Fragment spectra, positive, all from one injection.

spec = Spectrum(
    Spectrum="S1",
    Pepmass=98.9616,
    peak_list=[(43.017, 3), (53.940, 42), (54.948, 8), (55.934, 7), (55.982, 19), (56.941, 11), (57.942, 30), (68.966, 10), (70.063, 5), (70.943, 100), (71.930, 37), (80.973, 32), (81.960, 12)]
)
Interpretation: Likely inorganic or metal-containing ion. Confidence 0.80.

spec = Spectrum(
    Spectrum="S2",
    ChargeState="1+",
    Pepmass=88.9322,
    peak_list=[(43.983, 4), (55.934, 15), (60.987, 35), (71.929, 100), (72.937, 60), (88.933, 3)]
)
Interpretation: Likely inorganic or metal-containing ion. Confidence 0.80.

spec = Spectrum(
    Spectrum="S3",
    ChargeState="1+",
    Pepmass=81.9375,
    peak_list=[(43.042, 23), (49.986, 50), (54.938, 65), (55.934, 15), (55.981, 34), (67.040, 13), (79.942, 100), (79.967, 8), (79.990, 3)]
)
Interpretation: Likely inorganic or metal-containing ion. Confidence 0.65.

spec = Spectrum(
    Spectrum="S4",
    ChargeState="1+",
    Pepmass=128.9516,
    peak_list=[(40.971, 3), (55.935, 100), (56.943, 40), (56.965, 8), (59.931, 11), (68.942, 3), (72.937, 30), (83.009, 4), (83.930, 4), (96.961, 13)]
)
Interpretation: Likely inorganic or metal-containing ion. Confidence 0.80.

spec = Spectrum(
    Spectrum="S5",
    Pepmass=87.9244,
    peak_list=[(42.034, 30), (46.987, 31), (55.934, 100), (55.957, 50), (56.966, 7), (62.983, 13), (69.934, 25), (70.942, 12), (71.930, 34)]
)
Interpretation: Likely inorganic or metal-containing ion. Confidence 0.80.

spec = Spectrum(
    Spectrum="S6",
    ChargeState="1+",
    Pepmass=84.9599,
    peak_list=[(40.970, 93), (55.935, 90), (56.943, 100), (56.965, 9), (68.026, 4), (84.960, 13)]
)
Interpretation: Likely inorganic or metal-containing ion. Confidence 0.80.

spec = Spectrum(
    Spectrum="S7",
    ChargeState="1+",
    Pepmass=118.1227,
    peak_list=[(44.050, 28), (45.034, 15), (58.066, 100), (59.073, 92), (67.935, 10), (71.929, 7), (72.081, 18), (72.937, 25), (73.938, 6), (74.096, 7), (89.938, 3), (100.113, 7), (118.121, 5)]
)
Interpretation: Likely N,N-Diethylethanolamine, CCN(CC)CCO (C6H15NO, [M+H]+). Confidence 0.83.
Peak formulas, by exact mass: 118.121 C6H16NO+ (precursor) | 100.113 C6H14N+ | 74.096 C4H12N+ | 72.081 C4H10N+ | 58.066 C3H8N+ | 45.034 C2H5O+ | 44.050 C2H6N+
Candidates for C6H15NO [M+H]+, with the chance of each: N,N-Diethylethanolamine, CCN(CC)CCO: 0.83 | something else: 0.17

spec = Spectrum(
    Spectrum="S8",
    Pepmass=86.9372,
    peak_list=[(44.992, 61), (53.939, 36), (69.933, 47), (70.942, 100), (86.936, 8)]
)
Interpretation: Likely inorganic or metal-containing ion. Confidence 0.65.

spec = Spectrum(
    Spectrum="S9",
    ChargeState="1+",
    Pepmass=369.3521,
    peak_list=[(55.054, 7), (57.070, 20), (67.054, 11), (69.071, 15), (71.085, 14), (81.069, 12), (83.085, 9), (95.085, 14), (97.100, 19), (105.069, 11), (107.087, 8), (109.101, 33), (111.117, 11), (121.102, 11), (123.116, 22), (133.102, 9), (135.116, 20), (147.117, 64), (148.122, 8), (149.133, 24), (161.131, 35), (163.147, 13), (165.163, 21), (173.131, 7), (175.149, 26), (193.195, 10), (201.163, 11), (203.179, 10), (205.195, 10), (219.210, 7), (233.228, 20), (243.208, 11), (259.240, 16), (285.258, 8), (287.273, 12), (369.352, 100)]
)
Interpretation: Tentatively 5beta-cholestane-3alpha,7alpha-diol, CC(C)CCCC(C)C1CCC2C3C(O)CC4CC(O)CCC4(C)C3CCC12C or a related isomer (C27H48O2, [M+H-2H2O]+). Confidence 0.51.
Peak formulas, by exact mass: 369.352 C27H45+ (precursor) | 287.273 C21H35+ | 285.258 C21H33+ | 219.210 C16H27+ | 205.195 C15H25+ | 203.179 C15H23+ | 201.163 C15H21+ | 193.195 C14H25+ | 173.131 C13H17+ | 165.163 C12H21+ | 163.147 C12H19+ | 149.133 C11H17+ | 147.117 C11H15+ | 133.102 C10H13+ | 123.116 C9H15+ | 111.117 C8H15+ | 109.101 C8H13+ | 105.069 C8H9+ | 97.100 C7H13+ | 95.085 C7H11+ | 83.085 C6H11+ | 81.069 C6H9+ | 71.085 C5H11+ | 67.054 C5H7+ | 57.070 C4H9+ | 55.054 C4H7+
Candidates for C27H48O2 [M+H-2H2O]+, with the chance of each: 5-beta-cholestan-3-beta,6-beta-diol, CC(C)CCCC(C)C1CCC2C3CC(O)C4CC(O)CCC4(C)C3CCC12C: 0.13 | CC(C)CCCC(C)C1CCC2C3CCC4CC(O)CC(O)C4(C)C3CCC12C: 0.06 | 5beta-cholestane-3alpha,7alpha-diol, CC(C)CCCC(C)C1CCC2C3C(O)CC4CC(O)CCC4(C)C3CCC12C: 0.05 | 5alpha-Hydroxycholesterol, CC(C)CCCC(C)C1CCC2C3CCC4(O)CC(O)CCC4(C)C3CCC12C: 0.05 | something else: 0.71

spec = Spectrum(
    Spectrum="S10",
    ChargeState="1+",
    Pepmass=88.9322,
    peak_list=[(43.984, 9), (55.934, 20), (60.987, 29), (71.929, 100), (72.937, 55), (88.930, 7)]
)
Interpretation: Likely inorganic or metal-containing ion. Confidence 0.80.

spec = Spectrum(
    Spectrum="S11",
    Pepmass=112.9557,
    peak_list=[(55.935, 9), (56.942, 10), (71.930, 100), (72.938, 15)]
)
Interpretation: Likely inorganic or metal-containing ion. Confidence 0.80.

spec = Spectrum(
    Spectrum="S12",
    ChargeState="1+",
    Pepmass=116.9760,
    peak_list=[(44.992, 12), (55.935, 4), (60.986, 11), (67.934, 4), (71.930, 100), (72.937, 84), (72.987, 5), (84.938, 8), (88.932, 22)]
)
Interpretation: Likely inorganic or metal-containing ion. Confidence 0.80.

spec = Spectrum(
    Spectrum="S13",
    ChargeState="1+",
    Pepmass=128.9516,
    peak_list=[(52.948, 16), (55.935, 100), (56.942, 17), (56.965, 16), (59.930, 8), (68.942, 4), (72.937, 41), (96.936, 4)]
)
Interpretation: Likely inorganic or metal-containing ion. Confidence 0.80.

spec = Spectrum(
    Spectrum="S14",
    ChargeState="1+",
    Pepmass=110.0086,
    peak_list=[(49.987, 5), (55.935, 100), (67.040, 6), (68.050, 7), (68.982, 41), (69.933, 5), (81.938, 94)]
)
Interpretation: Likely inorganic or metal-containing ion. Confidence 0.80.

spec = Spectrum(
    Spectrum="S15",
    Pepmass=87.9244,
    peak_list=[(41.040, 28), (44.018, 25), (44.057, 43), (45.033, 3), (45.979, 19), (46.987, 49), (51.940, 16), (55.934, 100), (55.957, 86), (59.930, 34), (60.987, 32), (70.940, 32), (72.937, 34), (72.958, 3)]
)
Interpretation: Likely inorganic or metal-containing ion. Confidence 0.80.

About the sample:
Source: Homo sapiens
Mass spectrometer: 6545 Q-TOF LC/MS
Run details: dose: 15 uL injection
Data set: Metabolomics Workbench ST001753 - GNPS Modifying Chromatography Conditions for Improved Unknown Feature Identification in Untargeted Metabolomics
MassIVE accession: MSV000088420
